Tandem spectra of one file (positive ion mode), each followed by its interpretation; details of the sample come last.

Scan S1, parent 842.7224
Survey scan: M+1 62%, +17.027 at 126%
* 575.504 -> 100
* 557.457 -> 57
* 523.473 -> 37 [C36H61NO+•]
* 95.086 -> 32 [C7H11+]
* 121.101 -> 22 [C9H13+]
* 109.101 -> 21 [C8H13+]
* 577.518 -> 20 [C37H69O4+]
* 135.117 -> 20 [C10H15+]
* 119.085 -> 15 [C9H11+]
* 201.164 -> 15 [C15H21+]
* 97.101 -> 15 [C7H13+]
* 93.070 -> 14 [C7H9+]
* 576.502 -> 14
* 149.133 -> 12 [C11H17+]
Assignment: Ion formula C53H96NO6+; adduct and structure open. Retention 20.5 min. Energy setting: 30.

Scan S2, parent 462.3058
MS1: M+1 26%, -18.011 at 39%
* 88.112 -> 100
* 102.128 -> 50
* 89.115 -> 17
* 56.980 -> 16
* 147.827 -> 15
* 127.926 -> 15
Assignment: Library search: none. Formula candidates: C23H44NO8+ 0.45. Fragments with one fitting formula: 102.128 C6H16N+, 88.112 C5H14N+. Retention 20.5 min. Energy setting: 30.

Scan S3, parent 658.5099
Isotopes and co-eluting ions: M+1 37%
* 133.086 -> 100 [C6H13O3+]
* 89.059 -> 71 [C4H9O2+]
* 177.113 -> 20 [C8H17O4+]
* 88.112 -> 15
* 459.279 -> 12 [C20H43O11+ (C13H29N lost)]
* 92.937 -> 8
Assignment: Likely formula C33H68O11 ([M+NH4]+, ion C33H72NO11+). Retention 20.5 min. Energy setting: 30.
Possible structures for C33H68O11 [M+NH4]+ (probability): C13-Alcohol-10-ethoxylate, CCCCCCCCCCCCCOCCOCCOCCOCCOCCOCCOCCOCCOCCOCCO, p=0.23; CCCCCCCCCCCC(C)OCCOCCOCCOCCOCCOCCOCCOCCOCCOCCO, p=0.20; CC(C)CCCCCCCCCCOCCOCCOCCOCCOCCOCCOCCOCCOCCOCCO, p=0.05; other, p=0.52

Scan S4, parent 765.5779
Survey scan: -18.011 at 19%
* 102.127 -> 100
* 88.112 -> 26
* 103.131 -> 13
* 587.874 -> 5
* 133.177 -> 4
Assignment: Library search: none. Formula: undetermined. Fragments with one fitting formula: 102.127 C6H16N+, 88.112 C5H14N+. Retention 20.5 min. Energy setting: 30.

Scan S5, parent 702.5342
* 133.086 -> 100 [C6H13O3+]
* 89.060 -> 86 [C4H9O2+]
* 177.112 -> 27 [C8H17O4+]
* 101.990 -> 15
* 662.692 -> 15
* 236.109 -> 15
* 489.981 -> 14
* 201.021 -> 14
* 461.329 -> 13
* 239.079 -> 13 [C11H13NO5+•]
Assignment: Likely formula C35H72O12 ([M+NH4]+, ion C35H76NO12+). Likely class: Organooxygen compounds. Retention 20.5 min. Energy setting: 30.
Possible structures for C35H72O12 [M+NH4]+ (probability): CCCCCCCCCCCCCOCCOCCOCCOCCOCCOCCOCCOCCOCCOCCOCCO, p=0.49; CC(C)CCCCCCCCCCOCCOCCOCCOCCOCCOCCOCCOCCOCCOCCOCCO, p=0.03; other, p=0.48

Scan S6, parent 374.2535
* 88.112 -> 100 [C5H14N+]
* 102.128 -> 49 [C6H16N+]
* 206.996 -> 21
* 198.118 -> 20
* 55.020 -> 20
* 168.816 -> 20
Assignment: Best ion formula, uncertain: C19H36NO6+. A better scan would help confirm this. The spectrum may be mixed. Retention 20.5 min. Energy setting: 30.

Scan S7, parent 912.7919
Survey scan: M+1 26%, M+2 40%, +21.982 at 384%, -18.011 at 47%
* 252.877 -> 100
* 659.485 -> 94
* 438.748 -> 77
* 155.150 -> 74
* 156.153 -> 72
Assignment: Best ion formula, uncertain: C58H104NO6+. The selected precursor is its M+2 isotope peak. Retention 20.5 min. Energy setting: 30.

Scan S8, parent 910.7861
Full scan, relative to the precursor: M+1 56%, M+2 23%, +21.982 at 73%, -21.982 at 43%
* 588.508 -> 100
* 121.101 -> 98 [C9H13+]
* 95.086 -> 94 [C7H11+]
* 625.517 -> 89 [C41H69O4+]
* 624.503 -> 81
* 109.101 -> 80 [C8H13+]
* 589.504 -> 76 [C37H67NO4+•]
* 587.497 -> 65
* 161.132 -> 62 [C12H17+]
* 123.117 -> 60 [C9H15+]
* 135.117 -> 53 [C10H15+]
* 105.069 -> 50 [C8H9+]
* 131.086 -> 49 [C10H11+]
* 613.504 -> 44 [C39H67NO4+•]
Assignment: Ion formula C58H104NO6+; adduct and structure open. Retention 20.5 min. Energy setting: 30.

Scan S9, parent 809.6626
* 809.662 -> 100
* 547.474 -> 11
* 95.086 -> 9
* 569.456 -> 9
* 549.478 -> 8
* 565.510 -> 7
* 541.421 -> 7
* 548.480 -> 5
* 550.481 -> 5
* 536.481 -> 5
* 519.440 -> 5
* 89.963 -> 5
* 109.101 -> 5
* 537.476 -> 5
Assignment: Ion formula C50H90NaO6+; adduct and structure open. The spectrum may be mixed. Retention 20.5 min. Energy setting: 30.

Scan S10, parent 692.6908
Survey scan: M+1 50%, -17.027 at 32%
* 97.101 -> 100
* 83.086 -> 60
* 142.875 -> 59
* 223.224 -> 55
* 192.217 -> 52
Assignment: Best ion formula, uncertain: C45H90NO3+. Some main peaks are unassigned, so the spectrum may be mixed. Retention 20.5 min. Energy setting: 30.

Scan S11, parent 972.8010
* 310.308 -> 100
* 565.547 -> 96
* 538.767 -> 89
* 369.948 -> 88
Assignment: Best ion formula, uncertain: C63H106NO6+. A better scan would help confirm this. Retention 20.5 min. Energy setting: 30.

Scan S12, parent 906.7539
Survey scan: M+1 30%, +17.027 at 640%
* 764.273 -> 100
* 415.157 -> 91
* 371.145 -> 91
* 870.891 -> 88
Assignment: Ion formula C58H100NO6+; adduct and structure open. A better scan would help confirm this. Some main peaks are unassigned, so the spectrum may be mixed. Retention 20.5 min. Energy setting: 30.

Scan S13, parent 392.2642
* 149.023 -> 100 [C8H5O3+]
* 150.027 -> 44
* 71.085 -> 15 [C5H11+]
* 88.112 -> 14 [C5H14N+]
* 167.034 -> 14 [C8H7O4+]
* 57.070 -> 11 [C4H9+]
* 168.038 -> 8
* 72.089 -> 5
Assignment: Best ion formula, uncertain: C19H38NO7+. This ion alone may not settle the call. The spectrum may be mixed. Retention 20.5 min. Energy setting: 30.

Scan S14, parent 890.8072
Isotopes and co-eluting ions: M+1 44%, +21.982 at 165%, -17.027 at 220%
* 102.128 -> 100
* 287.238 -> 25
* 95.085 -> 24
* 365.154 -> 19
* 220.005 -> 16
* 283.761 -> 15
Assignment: Best ion formula, uncertain: C56H106NO6+. The selected precursor is its M+2 isotope peak. Retention 20.5 min. Energy setting: 30.

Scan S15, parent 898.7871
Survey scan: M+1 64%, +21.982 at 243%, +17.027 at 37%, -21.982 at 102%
* 601.511 -> 100
* 602.518 -> 69
* 599.501 -> 62 [C39H67O4+]
* 95.086 -> 58 [C7H11+]
* 600.505 -> 53
* 109.101 -> 43 [C8H13+]
* 121.101 -> 43 [C9H13+]
* 598.491 -> 39
* 631.472 -> 36
* 603.527 -> 34
* 135.117 -> 27 [C10H15+]
* 265.253 -> 27 [C18H33O+]
* 597.485 -> 27 [C39H65O4+]
* 107.086 -> 27 [C8H11+]
Assignment: Ion formula C57H104NO6+; adduct and structure open. Retention 20.5 min. Energy setting: 30.

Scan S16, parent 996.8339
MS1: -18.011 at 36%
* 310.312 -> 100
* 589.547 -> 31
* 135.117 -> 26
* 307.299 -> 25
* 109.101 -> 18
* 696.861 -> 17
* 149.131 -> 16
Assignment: Best ion formula, uncertain: C59H115NO8P+. Retention 20.5 min. Energy setting: 30.

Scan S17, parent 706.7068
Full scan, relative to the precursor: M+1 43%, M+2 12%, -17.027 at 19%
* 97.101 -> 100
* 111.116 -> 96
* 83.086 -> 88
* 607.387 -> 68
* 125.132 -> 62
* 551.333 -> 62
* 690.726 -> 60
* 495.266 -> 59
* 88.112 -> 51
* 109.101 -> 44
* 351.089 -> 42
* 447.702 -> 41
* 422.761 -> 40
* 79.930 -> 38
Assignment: Ion formula C46H92NO3+; adduct and structure open. A better scan would help confirm this. Retention 20.5 min. Energy setting: 30.

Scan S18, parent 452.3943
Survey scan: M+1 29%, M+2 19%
* 133.086 -> 100
* 89.060 -> 97
* 88.112 -> 78
* 239.149 -> 54 [C10H23O6+]
* 229.051 -> 27
* 423.764 -> 27
* 360.877 -> 27
Assignment: Best ion formula, uncertain: C24H54NO6+. Retention 20.5 min. Energy setting: 30.

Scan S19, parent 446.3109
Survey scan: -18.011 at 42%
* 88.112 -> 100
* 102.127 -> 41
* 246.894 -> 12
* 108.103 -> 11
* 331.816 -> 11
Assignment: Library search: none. Formula candidates: C23H44NO7+ 0.40. Fragments with one fitting formula: 102.127 C6H16N+, 88.112 C5H14N+. Retention 20.5 min. Energy setting: 30.

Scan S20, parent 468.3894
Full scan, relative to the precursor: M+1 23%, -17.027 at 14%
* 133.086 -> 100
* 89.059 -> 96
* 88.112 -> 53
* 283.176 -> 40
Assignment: Best ion formula, uncertain: C24H54NO7+. Retention 20.6 min. Energy setting: 30.

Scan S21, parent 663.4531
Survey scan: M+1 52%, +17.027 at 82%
* 495.265 -> 100 [C30H40O4P+ (C12H24 lost)]
* 551.326 -> 51 [C34H48O4P+ (C8H16 lost)]
* 607.390 -> 21 [C38H56O4P+ (C4H8 lost)]
* 439.204 -> 20
* 109.101 -> 9 [C8H13+]
* 97.101 -> 8 [C7H13+]
* 88.112 -> 7
* 95.086 -> 6 [C7H11+]
* 72.947 -> 5
* 258.834 -> 5
* 496.277 -> 5
* 118.158 -> 5
* 84.026 -> 5
* 412.057 -> 5
Assignment: [M+H]+ of C42H63O4P, probably Tris(2,4-di-tert-butylphenyl)phosphate, CC(C)(C)c1ccc(OP(=O)(Oc2ccc(C(C)(C)C)cc2C(C)(C)C)Oc2ccc(C(C)(C)C)cc2C(C)(C)C)c(C(C)(C)C)c1. Retention 20.6 min. Energy setting: 30.
Possible structures for C42H63O4P [M+H]+ (probability): Tris(2,4-di-tert-butylphenyl)phosphate, CC(C)(C)c1ccc(OP(=O)(Oc2ccc(C(C)(C)C)cc2C(C)(C)C)Oc2ccc(C(C)(C)C)cc2C(C)(C)C)c(C(C)(C)C)c1, p=0.78; tris(3,5-ditert-butylphenyl) phosphate, CC(C)(C)c1cc(OP(=O)(Oc2cc(C(C)(C)C)cc(C(C)(C)C)c2)Oc2cc(C(C)(C)C)cc(C(C)(C)C)c2)cc(C(C)(C)C)c1, p=0.04; other, p=0.18

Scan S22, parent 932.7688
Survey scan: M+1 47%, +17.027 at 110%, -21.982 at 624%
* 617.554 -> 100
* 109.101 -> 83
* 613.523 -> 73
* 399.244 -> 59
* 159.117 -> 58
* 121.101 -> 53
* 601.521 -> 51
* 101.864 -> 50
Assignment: Ion formula C58H103NNaO6+; adduct and structure open. This ion alone may not settle the call. Retention 20.6 min. Energy setting: 30.

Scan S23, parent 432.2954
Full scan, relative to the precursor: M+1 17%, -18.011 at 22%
* 88.112 -> 100 [C5H14N+]
* 159.066 -> 20 [C7H11O4+]
* 102.127 -> 19 [C6H16N+]
* 119.086 -> 17 [C9H11+]
* 196.879 -> 11
* 97.115 -> 11
* 74.096 -> 10 [C4H12N+]
Assignment: Best ion formula, uncertain: C22H42NO7+. Retention 20.6 min. Energy setting: 30.
Possible structures for C22H38O7 [M+NH4]+ (probability): Ascorbyl palmitate, CCCCCCCCCCCCCCCC(=O)OCC(O)C1OC(=O)C(O)=C1O, p=0.14; other, p=0.86

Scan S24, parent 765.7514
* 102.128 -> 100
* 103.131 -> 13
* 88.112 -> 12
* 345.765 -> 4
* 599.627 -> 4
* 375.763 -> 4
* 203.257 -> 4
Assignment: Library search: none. Formula: undetermined. Fragments with one fitting formula: 102.128 C6H16N+, 88.112 C5H14N+. The spectrum may be mixed. Retention 20.6 min. Energy setting: 30.

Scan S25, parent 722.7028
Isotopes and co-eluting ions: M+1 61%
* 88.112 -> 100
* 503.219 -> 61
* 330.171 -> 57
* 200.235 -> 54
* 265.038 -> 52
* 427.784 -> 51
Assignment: Best ion formula, uncertain: C46H92NO4+. A better scan would help confirm this. Retention 20.6 min. Energy setting: 30.

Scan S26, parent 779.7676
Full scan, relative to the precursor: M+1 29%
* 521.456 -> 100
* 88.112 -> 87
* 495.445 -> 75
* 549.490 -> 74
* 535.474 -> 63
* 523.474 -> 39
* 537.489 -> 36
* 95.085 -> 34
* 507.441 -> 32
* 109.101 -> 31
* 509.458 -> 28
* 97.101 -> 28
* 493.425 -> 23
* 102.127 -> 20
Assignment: Best ion formula, uncertain: C50H100NO4+. The selected precursor is its M+1 isotope peak. Retention 20.6 min. Energy setting: 30.

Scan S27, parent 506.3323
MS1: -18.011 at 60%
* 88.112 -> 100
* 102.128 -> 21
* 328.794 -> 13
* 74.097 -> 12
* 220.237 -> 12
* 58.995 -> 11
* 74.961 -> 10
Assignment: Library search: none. Formula candidates: C25H48NO9+ 0.17. Fragments with one fitting formula: 102.128 C6H16N+, 88.112 C5H14N+. Retention 20.6 min. Energy setting: 30.

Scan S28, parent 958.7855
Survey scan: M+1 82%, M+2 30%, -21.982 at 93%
* 353.304 -> 100 [C22H41O3+]
* 119.086 -> 74 [C9H11+]
* 131.086 -> 71 [C10H11+]
* 201.164 -> 62 [C15H21+]
* 117.070 -> 59 [C9H9+]
* 105.070 -> 54 [C8H9+]
* 133.102 -> 53 [C10H13+]
* 121.101 -> 53 [C9H13+]
* 638.524 -> 52
* 203.180 -> 50
* 107.085 -> 47 [C8H11+]
* 640.541 -> 43 [C42H72O4+•]
* 159.117 -> 42 [C12H15+]
* 354.308 -> 40
Assignment: Likely formula C62H100O6 ([M+NH4]+, ion C62H104NO6+). Likely class: Glycerolipids. Retention 20.6 min. Energy setting: 30.

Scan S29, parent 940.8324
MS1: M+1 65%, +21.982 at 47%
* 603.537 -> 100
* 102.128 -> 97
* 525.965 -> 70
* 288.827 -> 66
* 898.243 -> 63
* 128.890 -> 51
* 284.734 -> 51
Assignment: Best ion formula, uncertain: C60H110NO6+. Retention 20.6 min. Energy setting: 30.

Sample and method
Sample origin: Caenorhabditis elegans
Acquired on: Thermo Orbitrap ID-X Tribrid
Medium: NGM plates with OP50, 51 mM NaCl
Time: day 1 adult
Material: whole worms (day 1 adults)
Genotype: osm-8(dr170) mutant
Method: positive mode lipidomics, C18
Sample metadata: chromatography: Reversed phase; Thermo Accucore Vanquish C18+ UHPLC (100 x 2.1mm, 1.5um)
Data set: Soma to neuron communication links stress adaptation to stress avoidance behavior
